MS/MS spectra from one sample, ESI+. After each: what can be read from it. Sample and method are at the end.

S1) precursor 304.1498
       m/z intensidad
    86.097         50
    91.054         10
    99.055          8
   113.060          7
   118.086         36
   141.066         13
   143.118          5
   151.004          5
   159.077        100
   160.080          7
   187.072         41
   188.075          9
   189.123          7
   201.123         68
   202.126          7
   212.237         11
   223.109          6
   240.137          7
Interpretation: C12H22N3O6+; most likely C12H21N3O6 as [M+H]+. No structure assigned. Estimated probability 0.75. Observed at 5.5 min.
Peak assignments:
  86.097 = C5H12N+
  91.054 = C7H7+
  99.055 = C4H7N2O+
  113.060 = C6H9O2+
  118.086 = C5H12NO2+
  141.066 = C6H9N2O2+
  143.118 = C7H15N2O+
  159.077 = C6H11N2O3+
  187.072 = C7H11N2O4+
  189.123 = C8H17N2O3+
  201.123 = C9H17N2O3+
Possible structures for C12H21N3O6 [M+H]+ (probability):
  Asp-Ala-Val, CC(NC(=O)C(N)CC(=O)O)C(=O)NC(C(=O)O)C(C)C, p=13%
  Ala-Asp-Val, CC(N)C(=O)NC(CC(=O)O)C(=O)NC(C(=O)O)C(C)C, p=6%
  Gly-Glu-Val, CC(C)C(NC(=O)C(CCC(=O)O)NC(=O)CN)C(=O)O, p=4%
  none of these, p=77%

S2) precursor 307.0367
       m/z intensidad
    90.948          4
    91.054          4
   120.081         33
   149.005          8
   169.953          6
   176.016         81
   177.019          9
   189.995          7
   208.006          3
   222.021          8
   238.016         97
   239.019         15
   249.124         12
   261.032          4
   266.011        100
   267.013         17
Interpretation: Ranked ion formulas (unconfirmed): C13H11N2O5S+ (score 0.15, explains 76%). Observed at 4.3 min.

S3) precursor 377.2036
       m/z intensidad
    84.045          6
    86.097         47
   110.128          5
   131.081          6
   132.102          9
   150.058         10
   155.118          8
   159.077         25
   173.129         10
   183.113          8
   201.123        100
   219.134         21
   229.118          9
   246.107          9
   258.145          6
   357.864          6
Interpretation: Tentative composition C15H29N4O7+. Estimated probability 0.74. Observed at 5.1 min.
Peak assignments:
  84.045 = C4H6NO+
  86.097 = C5H12N+
  131.081 = C5H11N2O2+
  132.102 = C6H14NO2+
  155.118 = C8H15N2O+
  159.077 = C6H11N2O3+
  173.129 = C8H17N2O2+
  183.113 = C9H15N2O2+
  201.123 = C9H17N2O3+
  219.134 = C9H19N2O4+
  229.118 = C10H17N2O4+
  246.107 = C9H16N3O5+
  258.145 = C11H20N3O4+

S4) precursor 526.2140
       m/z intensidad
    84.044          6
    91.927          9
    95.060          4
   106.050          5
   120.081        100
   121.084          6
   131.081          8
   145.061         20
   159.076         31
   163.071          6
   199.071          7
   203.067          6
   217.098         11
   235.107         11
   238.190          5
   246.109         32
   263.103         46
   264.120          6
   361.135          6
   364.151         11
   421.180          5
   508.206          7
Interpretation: Tentative composition C22H32N5O10+. Estimated probability 0.72. Observed at 5.6 min.
Peak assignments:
  84.044 = C4H6NO+
  95.060 = C5H7N2+
  106.050 = C3H8NO3+
  120.081 = C8H10N+
  131.081 = C5H11N2O2+
  145.061 = C5H9N2O3+
  159.076 = C6H11N2O3+
  163.071 = C5H11N2O4+
  199.071 = C8H11N2O4+
  203.067 = C7H11N2O5+
  217.098 = C12H13N2O2+
  235.107 = C12H15N2O3+
  238.190 = C13H24N3O+
  246.109 = C9H16N3O5+
  263.103 = C13H15N2O4+
  361.135 = C13H21N4O8+
  364.151 = C17H22N3O6+
  508.206 = C22H30N5O9+ (loss of H2O)
Possible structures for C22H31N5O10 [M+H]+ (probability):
  CC(O)C(NC(=O)CNC(=O)C(CO)NC(=O)C(CC(=O)O)NC(=O)C(N)Cc1ccccc1)C(=O)O, p=12%
  NC(Cc1ccccc1)C(=O)NC(CC(=O)O)C(=O)NC(CO)C(=O)NCC(=O)NC(CCO)C(=O)O (in silico), p=8%
  none of these, p=80%

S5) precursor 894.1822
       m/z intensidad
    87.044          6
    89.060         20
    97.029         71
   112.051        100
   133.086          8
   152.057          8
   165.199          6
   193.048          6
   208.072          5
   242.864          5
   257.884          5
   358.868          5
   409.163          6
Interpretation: Fragments with one fitting formula: 133.086 C6H13O3+, 112.051 C4H6N3O+, 97.029 C5H5O2+, 89.060 C4H9O2+, 87.044 C4H7O2+. Observed at 6.0 min.

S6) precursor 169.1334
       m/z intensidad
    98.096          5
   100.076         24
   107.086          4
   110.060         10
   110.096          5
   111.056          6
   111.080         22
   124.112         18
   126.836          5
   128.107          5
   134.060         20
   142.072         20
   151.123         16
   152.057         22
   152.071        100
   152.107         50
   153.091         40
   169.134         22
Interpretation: C9H17N2O+; most likely C9H16N2O as [M+H]+. No structure assigned. Some main peaks are unassigned, so the spectrum may be mixed. Observed at 3.6 min.

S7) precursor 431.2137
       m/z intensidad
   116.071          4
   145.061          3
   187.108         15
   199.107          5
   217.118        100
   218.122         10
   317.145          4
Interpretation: Ranked ion formulas (unconfirmed): C18H31N4O8+ (score 0.26, explains 87%). Observed at 5.8 min.

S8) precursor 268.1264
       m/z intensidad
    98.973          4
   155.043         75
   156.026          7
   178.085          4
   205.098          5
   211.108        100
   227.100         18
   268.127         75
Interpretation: Tentative composition C10H19N3NaO4+. This ion alone may not settle the call. Estimated probability 0.86. Observed at 5.0 min.
Peak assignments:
  155.043 = C4H8N2NaO3+
  156.026 = C4H7NNaO4+
  178.085 = C10H12NO2+ (loss of H7N2NaO2)
  211.108 = C10H15N2O3+ (loss of H4NNaO)
  227.100 = C8H16N2NaO4+ (loss of C2H3N)
  268.127 = precursor

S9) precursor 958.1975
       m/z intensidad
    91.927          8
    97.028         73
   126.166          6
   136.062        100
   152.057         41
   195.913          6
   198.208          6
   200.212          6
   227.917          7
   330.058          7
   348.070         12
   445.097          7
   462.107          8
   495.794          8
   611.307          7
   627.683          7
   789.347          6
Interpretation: C30H38N15O18P2+; most likely C30H37N15O18P2 as [M+H]+. No structure assigned. Estimated probability 0.71. Observed at 5.8 min.
Peak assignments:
  97.028 = C5H5O2+
  136.062 = C5H6N5+
  152.057 = C5H6N5O+
  200.212 = C11H26N3+
Possible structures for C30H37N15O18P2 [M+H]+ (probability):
  Nc1nc2c(ncn2C2OC(CO)C(OP(=O)(O)OCC3OC(n4cnc5c(=O)[nH]c(N)nc54)C(O)C3OP(=O)(O)OCC3OC(n4cnc5c(N)ncnc54)C(O)C3O)C2O)c(=O)[nH]1, p=29%
  Nc1nc2c(ncn2C2OC(COP(=O)(O)OC3C(COP(=O)(O)OC4C(CO)OC(n5cnc6c(=O)[nH]c(N)nc65)C4O)OC(n4cnc5c(N)ncnc54)C3O)C(O)C2O)c(=O)[nH]1, p=23%
  Nc1nc2c(ncn2C2OC(COP(=O)(O)OC3C(COP(=O)(O)OC4C(CO)OC(n5cnc6c(N)ncnc65)C4O)OC(n4cnc5c(=O)[nH]c(N)nc54)C3O)C(O)C2O)c(=O)[nH]1, p=16%
  none of these, p=32%

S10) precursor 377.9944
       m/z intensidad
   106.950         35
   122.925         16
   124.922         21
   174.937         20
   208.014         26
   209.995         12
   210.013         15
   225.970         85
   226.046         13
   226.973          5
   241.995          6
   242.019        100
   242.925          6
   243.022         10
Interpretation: Ranked ion formulas (unconfirmed): C12H15Cl2NNaO5S+ (score 0.08, explains 81%). Observed at 4.6 min.

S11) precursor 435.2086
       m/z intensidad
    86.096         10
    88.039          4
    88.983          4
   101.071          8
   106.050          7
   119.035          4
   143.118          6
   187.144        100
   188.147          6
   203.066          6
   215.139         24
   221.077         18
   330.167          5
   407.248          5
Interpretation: Tentative composition C17H31N4O9+. Estimated probability 0.74. Observed at 5.4 min.
Peak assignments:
  86.096 = C5H12N+
  101.071 = C4H9N2O+
  106.050 = C3H8NO3+
  143.118 = C7H15N2O+
  187.144 = C9H19N2O2+
  203.066 = C7H11N2O5+
  215.139 = C10H19N2O3+
  221.077 = C7H13N2O6+
Possible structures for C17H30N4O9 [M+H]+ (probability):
  CCC(C)C(NC(=O)C(N)C(C)O)C(=O)NC(CC(=O)O)C(=O)NC(CO)C(=O)O (in silico), p=6%
  CC(C)CC(NC(=O)C(N)C(C)O)C(=O)NC(CC(=O)O)C(=O)NC(CO)C(=O)O (in silico), p=4%
  none of these, p=90%

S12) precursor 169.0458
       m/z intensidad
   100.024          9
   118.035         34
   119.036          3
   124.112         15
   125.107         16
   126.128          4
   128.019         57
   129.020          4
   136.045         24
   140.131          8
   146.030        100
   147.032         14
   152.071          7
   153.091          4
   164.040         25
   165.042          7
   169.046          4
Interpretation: Probably not a sample metabolite as such: magnesium adduct ion, MgC5H9N2O3+. Estimated probability 0.93. Observed at 5.8 min.

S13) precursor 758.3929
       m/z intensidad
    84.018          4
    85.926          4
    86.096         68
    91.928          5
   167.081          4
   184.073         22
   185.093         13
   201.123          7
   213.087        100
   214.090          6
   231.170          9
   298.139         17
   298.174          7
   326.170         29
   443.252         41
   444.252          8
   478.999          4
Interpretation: C33H56N7O13+; most likely C33H55N7O13 as [M+H]+. No structure assigned. Estimated probability 0.74. Observed at 5.4 min.
Peak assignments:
  86.096 = C5H12N+
  167.081 = C8H11N2O2+
  184.073 = C9H12O4+•
  185.093 = C8H13N2O3+
  201.123 = C9H17N2O3+
  213.087 = C9H13N2O4+
  231.170 = C11H23N2O3+
  326.170 = C15H24N3O5+

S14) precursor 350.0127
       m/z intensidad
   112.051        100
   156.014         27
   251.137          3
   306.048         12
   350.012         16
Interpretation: No confident match or formula. Observed at 4.8 min.

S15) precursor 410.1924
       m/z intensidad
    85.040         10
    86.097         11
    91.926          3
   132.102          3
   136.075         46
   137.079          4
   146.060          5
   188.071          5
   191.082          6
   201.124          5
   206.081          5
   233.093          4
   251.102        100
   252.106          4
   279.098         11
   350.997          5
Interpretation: Tentatively Asp-Tyr-Ile, CCC(C)C(NC(=O)C(Cc1ccc(O)cc1)NC(=O)C(N)CC(=O)O)C(=O)O or a related isomer (C19H27N3O7, [M+H]+). Estimated probability 0.52. Observed at 4.9 min.
Peak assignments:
  85.040 = C3H5N2O+
  86.097 = C5H12N+
  136.075 = C8H10NO+
  146.060 = C9H8NO+
  188.071 = C11H10NO2+
  191.082 = C10H11N2O2+
  201.124 = C9H17N2O3+
  206.081 = C11H12NO3+
  233.093 = C12H13N2O3+
  251.102 = C12H15N2O4+
  279.098 = C13H15N2O5+
Possible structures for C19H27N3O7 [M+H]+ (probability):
  Asp-Tyr-Leu, CC(C)CC(NC(=O)C(Cc1ccc(O)cc1)NC(=O)C(N)CC(=O)O)C(=O)O, p=27%
  Asp-Tyr-Ile, CCC(C)C(NC(=O)C(Cc1ccc(O)cc1)NC(=O)C(N)CC(=O)O)C(=O)O, p=17%
  none of these, p=56%

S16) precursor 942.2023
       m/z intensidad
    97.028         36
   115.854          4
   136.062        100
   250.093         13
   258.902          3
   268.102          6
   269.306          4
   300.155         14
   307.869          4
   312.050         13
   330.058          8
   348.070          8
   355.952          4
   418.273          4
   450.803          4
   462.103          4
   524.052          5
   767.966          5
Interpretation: C30H38N15O17P2+; most likely C30H37N15O17P2 as [M+H]+. No structure assigned. Estimated probability 0.71. Observed at 5.9 min.
Peak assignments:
  97.028 = C5H5O2+
  136.062 = C5H6N5+
Possible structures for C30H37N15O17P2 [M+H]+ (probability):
  Nc1nc2c(ncn2C2OC(C(CC3OC(n4cnc5c(N)ncnc54)C(O)C3O)OCC3OC(n4cnc5c(N)ncnc54)C(O)C3OP(=O)(O)O)C(O)C2OP(=O)(O)O)c(=O)[nH]1, p=19%
  Nc1nc2c(ncn2C2OC(COP(=O)(O)OC3C(COP(=O)(O)OC4C(CO)OC(n5cnc6c(N)ncnc65)C4O)OC(n4cnc5c(N)ncnc54)C3O)C(O)C2O)c(=O)[nH]1, p=12%
  Nc1nc2c(ncn2C2OC(COP(=O)(O)OC3C(CO)OC(n4cnc5c(N)ncnc54)C3O)C(OP(=O)(O)OCC3OC(n4cnc5c(N)ncnc54)C(O)C3O)C2O)c(=O)[nH]1, p=10%
  Nc1nc2c(ncn2C2OC(CO)C(OP(=O)(O)OCC3OC(n4cnc5c(N)ncnc54)C(O)C3OP(=O)(O)OCC3OC(n4cnc5c(N)ncnc54)C(O)C3O)C2O)c(=O)[nH]1, p=6%
  none of these, p=53%

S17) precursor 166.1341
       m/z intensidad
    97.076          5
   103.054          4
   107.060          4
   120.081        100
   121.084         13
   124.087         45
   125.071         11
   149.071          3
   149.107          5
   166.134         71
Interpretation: C9H16N3+; most likely C9H15N3 as [M+H]+. No structure assigned. Estimated probability 0.88. Observed at 3.9 min.
Peak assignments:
  97.076 = C5H9N2+ (loss of C4H7N)
  107.060 = C6H7N2+ (loss of C3H9N)
  120.081 = C8H10N+ (loss of CH6N2)
  124.087 = C6H10N3+ (loss of C3H6)
  149.107 = C9H13N2+ (loss of NH3)
  166.134 = precursor

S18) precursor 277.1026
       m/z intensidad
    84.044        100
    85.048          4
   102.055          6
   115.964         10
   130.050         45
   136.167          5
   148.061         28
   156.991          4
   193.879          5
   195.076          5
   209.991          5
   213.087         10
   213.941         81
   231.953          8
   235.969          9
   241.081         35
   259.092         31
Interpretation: Tentatively Glu-glu, NC(CCC(=O)O)C(=O)NC(CCC(=O)O)C(=O)O or a related isomer (C10H16N2O7, [M+H]+). Likely class: Carboxylic acids and derivatives. Estimated probability 0.60. Observed at 5.7 min.
Peak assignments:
  84.044 = C4H6NO+
  102.055 = C4H8NO2+
  130.050 = C5H8NO3+
  148.061 = C5H10NO4+
  195.076 = C9H11N2O3+ (loss of CH6O4)
  213.087 = C9H13N2O4+ (loss of CH2O2 + H2O)
  241.081 = C10H13N2O5+ (loss of 2 H2O)
  259.092 = C10H15N2O6+ (loss of H2O)
Possible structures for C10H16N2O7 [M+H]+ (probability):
  Glu-glu, NC(CCC(=O)O)C(=O)NC(CCC(=O)O)C(=O)O, p=60%
  .gamma.-Glutamyl-L-glutamic Acid, NC(CCC(=O)NC(CCC(=O)O)C(=O)O)C(=O)O, p=3%
  none of these, p=37%

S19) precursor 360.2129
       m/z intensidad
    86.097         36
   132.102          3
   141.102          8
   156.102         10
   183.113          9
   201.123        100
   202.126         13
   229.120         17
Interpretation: Tentatively Asp-Leu-Ile, CCC(C)C(NC(=O)C(CC(C)C)NC(=O)C(N)CC(=O)O)C(=O)O or a related isomer (C16H29N3O6, [M+H]+). Likely class: Polypeptides. Estimated probability 0.52. Observed at 4.9 min.
Peak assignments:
  86.097 = C5H12N+
  141.102 = C7H13N2O+
  156.102 = C8H14NO2+
  183.113 = C9H15N2O2+
  201.123 = C9H17N2O3+
  229.120 = C13H15N3O+•
Possible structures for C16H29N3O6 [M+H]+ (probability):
  Asp-Ile-Ile, CCC(C)C(NC(=O)C(NC(=O)C(N)CC(=O)O)C(C)CC)C(=O)O, p=11%
  Asp-Leu-Ile, CCC(C)C(NC(=O)C(CC(C)C)NC(=O)C(N)CC(=O)O)C(=O)O, p=8%
  Asp-Leu-Leu, CC(C)CC(NC(=O)C(CC(C)C)NC(=O)C(N)CC(=O)O)C(=O)O, p=7%
  Asp-Ile-Leu, CCC(C)C(NC(=O)C(N)CC(=O)O)C(=O)NC(CC(C)C)C(=O)O, p=7%
  none of these, p=67%

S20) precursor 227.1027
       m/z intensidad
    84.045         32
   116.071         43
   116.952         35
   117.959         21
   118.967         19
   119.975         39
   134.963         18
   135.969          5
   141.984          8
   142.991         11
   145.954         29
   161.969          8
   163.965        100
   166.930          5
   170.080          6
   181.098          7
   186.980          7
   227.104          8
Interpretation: Tentative composition C10H15N2O4+. Possibly formed in the source. Some main peaks are unassigned, so the spectrum may be mixed. Observed at 5.8 min.

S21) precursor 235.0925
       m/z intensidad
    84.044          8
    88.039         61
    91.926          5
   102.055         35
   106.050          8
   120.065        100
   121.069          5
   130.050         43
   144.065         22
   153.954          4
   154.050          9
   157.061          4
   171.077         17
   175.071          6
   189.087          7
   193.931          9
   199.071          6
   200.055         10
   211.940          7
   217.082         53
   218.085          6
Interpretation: Tentatively aspartylthreonine, CC(O)C(NC(=O)C(N)CC(=O)O)C(=O)O or a related isomer (C8H14N2O6, [M+H]+). Likely class: Carboxylic acids and derivatives. Estimated probability 0.64. Observed at 5.8 min.
Peak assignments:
  84.044 = C4H6NO+
  88.039 = C3H6NO2+
  102.055 = C4H8NO2+
  106.050 = C3H8NO3+
  120.065 = C4H10NO3+
  130.050 = C5H8NO3+
  144.065 = C6H10NO3+ (loss of C2H5NO3)
  154.050 = C7H8NO3+ (loss of CH7NO3)
  157.061 = C6H9N2O3+ (loss of C2H6O3)
  171.077 = C7H11N2O3+ (loss of CH2O2 + H2O)
  175.071 = C6H11N2O4+ (loss of C2H4O2)
  189.087 = C7H13N2O4+ (loss of CH2O2)
  199.071 = C8H11N2O4+ (loss of 2 H2O)
  200.055 = C8H10NO5+ (loss of H2O + NH3)
  217.082 = C8H13N2O5+ (loss of H2O)
Possible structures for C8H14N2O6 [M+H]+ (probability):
  aspartylthreonine, CC(O)C(NC(=O)C(N)CC(=O)O)C(=O)O, p=64%
  none of these, p=36%

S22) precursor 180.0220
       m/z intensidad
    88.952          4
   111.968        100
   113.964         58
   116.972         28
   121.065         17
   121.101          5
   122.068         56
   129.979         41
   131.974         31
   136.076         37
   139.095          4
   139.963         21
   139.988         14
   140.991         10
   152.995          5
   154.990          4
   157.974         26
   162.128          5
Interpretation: Likely inorganic or metal-containing ion. Estimated probability 0.80. Observed at 3.9 min.

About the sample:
Organism or sample type: Homo sapiens
Mass spectrometer: Q Exactive
This injection: extract: methanol, then water/methanol 4:1; material: sputum; method: HILIC positive DDA Q Exactive; clinical group: cystic fibrosis; treatment: tobramycin; aspergillus reads: absent
Study: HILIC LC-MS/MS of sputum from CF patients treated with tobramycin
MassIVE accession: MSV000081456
